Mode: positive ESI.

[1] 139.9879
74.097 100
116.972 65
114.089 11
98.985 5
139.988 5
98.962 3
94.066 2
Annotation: Likely inorganic or metal-containing ion. A better scan would help confirm this. Retention 656 s.

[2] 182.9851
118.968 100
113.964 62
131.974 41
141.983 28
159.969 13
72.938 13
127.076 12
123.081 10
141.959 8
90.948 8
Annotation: Likely inorganic or metal-containing ion. Retention 662 s.

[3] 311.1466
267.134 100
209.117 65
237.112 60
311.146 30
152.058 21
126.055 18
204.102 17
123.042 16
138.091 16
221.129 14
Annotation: Ion formula probably C14H24NaO6+. This spectrum alone may not be enough to confirm it. Retention 658 s.

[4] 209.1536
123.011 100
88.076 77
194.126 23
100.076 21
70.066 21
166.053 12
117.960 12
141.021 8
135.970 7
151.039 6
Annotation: Formula: undetermined. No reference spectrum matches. Retention 659 s.

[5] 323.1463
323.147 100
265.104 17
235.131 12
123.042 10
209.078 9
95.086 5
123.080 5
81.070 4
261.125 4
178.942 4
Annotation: Ion C15H24NaO6+, likely [M+Na]+ of C15H24O6; structure open. Retention 663 s.

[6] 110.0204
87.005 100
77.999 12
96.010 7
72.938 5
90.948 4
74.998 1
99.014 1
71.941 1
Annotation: Reads as magnesium adduct ion (MgC2H4N3O+). A better scan would help confirm this. Retention 660 s.

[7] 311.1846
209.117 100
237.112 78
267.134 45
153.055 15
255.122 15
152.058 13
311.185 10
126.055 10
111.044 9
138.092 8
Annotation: Ion formula probably C17H27O5+. A better scan would help confirm this. Retention 656 s.

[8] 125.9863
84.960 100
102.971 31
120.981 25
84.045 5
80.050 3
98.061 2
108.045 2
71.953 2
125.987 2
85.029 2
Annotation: Reads as calcium adduct ion (CaC3H4NO2+). Retention 659 s.

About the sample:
Instrument: Q Exactive
Run type: blank
Study: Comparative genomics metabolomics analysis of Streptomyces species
